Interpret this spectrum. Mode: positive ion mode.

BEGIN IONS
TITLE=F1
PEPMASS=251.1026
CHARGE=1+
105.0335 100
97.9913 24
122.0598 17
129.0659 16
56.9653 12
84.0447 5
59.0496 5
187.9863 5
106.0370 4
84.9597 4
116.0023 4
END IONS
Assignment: Likely 5-amino-2-benzamido-5-oxopentanoic acid, NC(=O)CCC(NC(=O)c1ccccc1)C(=O)O (C12H14N2O4, [M+H]+). Retention time: 1.3 min.
Candidates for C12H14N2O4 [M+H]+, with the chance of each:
5-amino-2-benzamido-5-oxopentanoic acid, NC(=O)CCC(NC(=O)c1ccccc1)C(=O)O, p=0.73
something else, p=0.27
Annotated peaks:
59.0496 = C3H7O+
84.0447 = C4H6NO+
105.0335 = C7H5O+ benzoyl
122.0598 = C7H8NO+ from *NC(=O)c1ccccc1
129.0659 = C5H9N2O2+

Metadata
Source: Rattus norvegicus
Mass spectrometer: Q Exactive
Preparation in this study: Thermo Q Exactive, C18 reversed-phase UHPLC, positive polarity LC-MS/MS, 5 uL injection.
Method: C18 RP-UHPLC, Q Exactive, positive mode
Material: plasma
MassIVE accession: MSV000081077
